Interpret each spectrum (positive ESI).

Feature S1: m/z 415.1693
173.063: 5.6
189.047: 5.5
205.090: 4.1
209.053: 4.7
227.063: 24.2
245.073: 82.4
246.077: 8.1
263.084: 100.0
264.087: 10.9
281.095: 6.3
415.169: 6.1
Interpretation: Candidate ion formulas, none certain: C22H27N2O4S+ (93% of fragment height). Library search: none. Observed at 3.5 min.

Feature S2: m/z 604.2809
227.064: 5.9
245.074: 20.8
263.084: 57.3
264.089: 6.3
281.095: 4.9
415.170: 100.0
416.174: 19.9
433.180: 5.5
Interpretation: Ion C30H39N5NaO7+, likely [M+Na]+ of C30H39N5O7; structure open. This ion alone may not settle the call. Confidence 0.73. Observed at 3.6 min.

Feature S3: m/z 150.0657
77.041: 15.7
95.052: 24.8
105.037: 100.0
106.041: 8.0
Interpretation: Ion C7H8N3O+, likely [M+H]+ of C7H7N3O; structure open. Much of the strong signal is not assigned to this ion. Observed at 3.7 min.

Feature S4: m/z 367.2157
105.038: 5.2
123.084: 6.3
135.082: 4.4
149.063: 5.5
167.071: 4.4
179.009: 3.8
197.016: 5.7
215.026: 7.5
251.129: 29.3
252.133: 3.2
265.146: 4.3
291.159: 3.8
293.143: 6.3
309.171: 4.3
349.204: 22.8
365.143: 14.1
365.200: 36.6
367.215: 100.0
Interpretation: Ion formula probably C20H31O6+. Observed at 3.8 min.

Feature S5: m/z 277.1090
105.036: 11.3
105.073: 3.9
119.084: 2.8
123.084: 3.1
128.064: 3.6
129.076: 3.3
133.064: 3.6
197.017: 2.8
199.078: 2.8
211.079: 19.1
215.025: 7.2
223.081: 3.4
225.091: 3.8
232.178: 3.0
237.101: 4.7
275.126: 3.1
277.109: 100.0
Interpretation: Ion formula probably C15H17O5+. A better scan would help confirm this. Observed at 3.9 min.

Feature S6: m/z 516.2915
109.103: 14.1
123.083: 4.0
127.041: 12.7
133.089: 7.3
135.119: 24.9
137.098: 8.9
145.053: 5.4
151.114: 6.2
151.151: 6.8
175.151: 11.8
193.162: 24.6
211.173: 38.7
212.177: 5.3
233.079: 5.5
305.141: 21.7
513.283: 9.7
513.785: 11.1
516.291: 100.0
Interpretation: Small ions: 135.119 C10H15+. No confident formula. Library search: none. Observed at 3.9 min.

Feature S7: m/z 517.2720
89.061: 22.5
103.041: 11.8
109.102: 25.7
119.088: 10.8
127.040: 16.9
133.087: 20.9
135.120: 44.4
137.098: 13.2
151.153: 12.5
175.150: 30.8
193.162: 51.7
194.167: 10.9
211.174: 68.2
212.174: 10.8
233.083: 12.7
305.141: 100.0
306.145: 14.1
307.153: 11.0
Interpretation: Mass differences fit C12H20O10 to 193.162. Small ions: 109.102 C8H13+, 89.061 C4H9O2+. Commonly read as 89.061 (polyethylene glycol unit), though other structures fit. No confident formula. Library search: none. Observed at 3.9 min.

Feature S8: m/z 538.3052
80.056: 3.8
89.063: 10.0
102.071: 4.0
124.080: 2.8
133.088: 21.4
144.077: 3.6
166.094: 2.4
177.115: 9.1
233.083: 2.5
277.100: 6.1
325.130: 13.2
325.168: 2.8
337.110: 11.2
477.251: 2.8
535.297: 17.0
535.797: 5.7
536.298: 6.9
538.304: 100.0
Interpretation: Ion formula probably C26H45NNaO9+. This ion alone may not settle the call. Observed at 4.0 min.

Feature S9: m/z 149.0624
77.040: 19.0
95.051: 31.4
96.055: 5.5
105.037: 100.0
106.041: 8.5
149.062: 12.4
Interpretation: Candidate ion formulas, none certain: C6H13O2S+ (74% of fragment height). Under C6H13O2S+: fragment formulas: 105.037 C4H9OS+, 95.051 C6H7O+. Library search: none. Observed at 4.0 min.

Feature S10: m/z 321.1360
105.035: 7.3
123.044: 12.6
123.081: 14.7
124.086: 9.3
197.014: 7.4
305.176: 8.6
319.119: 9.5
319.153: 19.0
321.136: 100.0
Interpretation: Ion formula probably C17H21O6+. A better scan would help confirm this. Observed at 4.1 min.

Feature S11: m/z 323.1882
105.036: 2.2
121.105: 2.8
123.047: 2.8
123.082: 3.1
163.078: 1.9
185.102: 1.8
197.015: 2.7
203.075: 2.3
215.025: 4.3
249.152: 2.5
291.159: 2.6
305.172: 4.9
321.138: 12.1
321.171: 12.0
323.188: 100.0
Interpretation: Ion formula probably C18H27O5+. A better scan would help confirm this. Observed at 4.1 min.

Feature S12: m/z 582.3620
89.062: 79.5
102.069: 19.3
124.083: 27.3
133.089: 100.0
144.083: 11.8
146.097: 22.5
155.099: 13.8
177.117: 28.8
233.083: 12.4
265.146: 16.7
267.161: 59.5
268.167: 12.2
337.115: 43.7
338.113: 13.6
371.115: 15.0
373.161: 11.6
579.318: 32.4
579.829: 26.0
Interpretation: Ion formula probably C38H48NO4+. This ion alone may not settle the call. Observed at 4.1 min.

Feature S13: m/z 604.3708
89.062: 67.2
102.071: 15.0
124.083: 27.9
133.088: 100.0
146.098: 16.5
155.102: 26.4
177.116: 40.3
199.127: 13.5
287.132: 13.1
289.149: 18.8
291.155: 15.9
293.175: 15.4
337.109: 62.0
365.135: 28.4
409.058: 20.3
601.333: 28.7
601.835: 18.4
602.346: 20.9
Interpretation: Small ions: 89.062 C4H9O2+. Commonly read as 89.062 (polyethylene glycol unit), though other structures fit. No confident formula. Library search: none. Observed at 4.1 min.

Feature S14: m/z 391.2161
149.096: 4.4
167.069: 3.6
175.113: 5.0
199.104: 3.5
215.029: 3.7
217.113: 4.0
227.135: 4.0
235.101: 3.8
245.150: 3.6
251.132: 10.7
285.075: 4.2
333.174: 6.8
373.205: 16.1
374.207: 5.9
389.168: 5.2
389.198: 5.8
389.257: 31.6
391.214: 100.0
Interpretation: Ion formula probably C22H31O6+. A better scan would help confirm this. Observed at 4.1 min.

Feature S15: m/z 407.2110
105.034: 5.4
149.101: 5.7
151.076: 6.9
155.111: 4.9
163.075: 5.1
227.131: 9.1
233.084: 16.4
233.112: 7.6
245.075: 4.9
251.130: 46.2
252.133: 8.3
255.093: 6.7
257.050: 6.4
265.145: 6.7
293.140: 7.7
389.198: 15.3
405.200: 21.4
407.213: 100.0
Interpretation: Mass differences fit H2O to 389.198. Candidate ion formulas, none certain: C20H31N4O3S+ (92% of fragment height). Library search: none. Observed at 4.2 min.

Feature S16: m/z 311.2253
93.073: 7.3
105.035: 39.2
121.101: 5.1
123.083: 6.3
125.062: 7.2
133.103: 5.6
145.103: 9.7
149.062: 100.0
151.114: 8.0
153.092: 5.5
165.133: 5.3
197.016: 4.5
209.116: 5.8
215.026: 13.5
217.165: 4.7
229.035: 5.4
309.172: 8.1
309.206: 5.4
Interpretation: The ion is C18H31O4+. A better scan would help confirm this. Confidence 0.90. Observed at 4.4 min.
Annotated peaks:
- 105.035 = C7H5O+
- 121.101 = C9H13+
- 133.103 = C10H13+
- 145.103 = C11H13+
- 149.062 = C9H9O2+
- 153.092 = C9H13O2+
- 209.116 = C12H17O3+

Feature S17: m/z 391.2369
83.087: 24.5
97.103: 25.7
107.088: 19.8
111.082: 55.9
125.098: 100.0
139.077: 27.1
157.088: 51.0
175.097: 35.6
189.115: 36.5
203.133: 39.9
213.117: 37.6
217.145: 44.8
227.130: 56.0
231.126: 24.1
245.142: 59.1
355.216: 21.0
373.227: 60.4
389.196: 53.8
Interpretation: Ion formula probably C19H35O8+. Observed at 4.4 min.
Annotated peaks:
- 83.087 = C6H11+
- 97.103 = C7H13+
- 111.082 = C7H11O+
- 125.098 = C8H13O+
- 139.077 = C8H11O2+
- 175.097 = C8H15O4+
- 189.115 = C9H17O4+
- 217.145 = C11H21O4+
- 227.130 = C12H19O4+
- 355.216 = C19H31O6+
- 373.227 = C19H33O7+

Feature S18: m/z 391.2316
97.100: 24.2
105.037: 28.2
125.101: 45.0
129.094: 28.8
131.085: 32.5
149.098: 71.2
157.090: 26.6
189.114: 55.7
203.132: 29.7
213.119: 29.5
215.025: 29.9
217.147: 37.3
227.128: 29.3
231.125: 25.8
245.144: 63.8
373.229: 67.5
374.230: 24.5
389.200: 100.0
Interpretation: Ion formula probably C19H35O8+. A better scan would help confirm this. Observed at 4.5 min.

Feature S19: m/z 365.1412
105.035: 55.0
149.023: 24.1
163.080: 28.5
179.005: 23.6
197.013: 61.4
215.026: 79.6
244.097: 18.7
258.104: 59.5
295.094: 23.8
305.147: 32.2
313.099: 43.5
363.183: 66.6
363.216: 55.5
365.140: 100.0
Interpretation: Ion formula probably C18H19FN4NaO2+. This ion alone may not settle the call. Confidence 0.62. Observed at 4.5 min.
Annotated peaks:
- 149.023 = C4H3FN4Na+
- 365.140 = C18H19FN4NaO2+ (precursor)

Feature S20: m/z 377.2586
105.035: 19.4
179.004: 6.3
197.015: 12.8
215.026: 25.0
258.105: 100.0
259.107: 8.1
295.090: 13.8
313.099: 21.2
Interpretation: Ion formula probably C19H37O7+. A better scan would help confirm this. Much of the strong signal is not assigned to this ion. Observed at 4.5 min.

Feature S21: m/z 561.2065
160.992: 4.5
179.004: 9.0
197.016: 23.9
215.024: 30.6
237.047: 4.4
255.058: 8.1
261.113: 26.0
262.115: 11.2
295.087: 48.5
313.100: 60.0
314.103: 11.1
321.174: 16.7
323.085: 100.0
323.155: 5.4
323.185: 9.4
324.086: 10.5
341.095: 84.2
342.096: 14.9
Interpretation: Candidate ion formulas, none certain: C27H33N2O11+ (100% of fragment height). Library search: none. Observed at 4.7 min.

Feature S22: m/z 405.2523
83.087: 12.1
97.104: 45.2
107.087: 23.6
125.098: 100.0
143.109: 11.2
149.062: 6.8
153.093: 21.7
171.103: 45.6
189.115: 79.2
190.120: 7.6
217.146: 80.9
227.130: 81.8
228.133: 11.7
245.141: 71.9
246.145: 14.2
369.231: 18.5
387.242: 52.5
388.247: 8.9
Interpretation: Ion formula probably C20H37O8+. Observed at 4.7 min.
Annotated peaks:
- 83.087 = C6H11+
- 107.087 = C8H11+
- 125.098 = C8H13O+
- 149.062 = C9H9O2+
- 153.093 = C9H13O2+
- 171.103 = C9H15O3+
- 217.146 = C11H21O4+
- 227.130 = C12H19O4+
- 245.141 = C12H21O5+
- 369.231 = C20H33O6+
- 387.242 = C20H35O7+

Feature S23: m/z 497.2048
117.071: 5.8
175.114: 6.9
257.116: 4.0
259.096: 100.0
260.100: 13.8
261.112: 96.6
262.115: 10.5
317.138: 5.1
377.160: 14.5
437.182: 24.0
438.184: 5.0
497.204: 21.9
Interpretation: Ion C22H34NaO11+, likely [M+Na]+ of C22H34O11; structure open. A better scan would help confirm this. Confidence 0.79. Observed at 4.8 min.
Annotated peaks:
- 117.071 = C9H9+
- 175.114 = C12H15O+
- 317.138 = C16H22NaO5+
- 497.204 = C22H34NaO11+ (precursor)

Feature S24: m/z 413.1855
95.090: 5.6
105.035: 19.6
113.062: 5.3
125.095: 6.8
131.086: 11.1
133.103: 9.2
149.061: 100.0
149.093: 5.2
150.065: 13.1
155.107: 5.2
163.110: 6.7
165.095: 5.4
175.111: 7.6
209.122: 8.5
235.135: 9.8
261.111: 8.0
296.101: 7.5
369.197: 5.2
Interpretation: Ion formula probably C20H29O9+. Confidence 0.66. Observed at 4.8 min.
Annotated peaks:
- 105.035 = C7H5O+
- 125.095 = C8H13O+
- 131.086 = C10H11+
- 133.103 = C10H13+
- 149.061 = C9H9O2+
- 155.107 = C9H15O2+
- 163.110 = C11H15O+
- 175.111 = C12H15O+
- 235.135 = C14H19O3+
- 261.111 = C15H17O4+

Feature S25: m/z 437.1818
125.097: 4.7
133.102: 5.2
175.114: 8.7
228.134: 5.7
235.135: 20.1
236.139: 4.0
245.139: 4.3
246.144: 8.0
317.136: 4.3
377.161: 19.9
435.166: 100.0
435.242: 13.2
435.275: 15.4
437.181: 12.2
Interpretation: Ion C20H30NaO9+, likely [M+Na]+ of C20H30O9; structure open. Observed at 4.8 min.

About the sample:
Species: Homo sapiens
Mass spectrometer: maXis
Preparation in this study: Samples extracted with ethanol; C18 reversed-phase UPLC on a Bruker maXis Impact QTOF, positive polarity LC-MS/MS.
Material: skin swab
Clinical group: healthy late preterm infant
Method: C18 RP-UPLC maXis Impact positive mode
MassIVE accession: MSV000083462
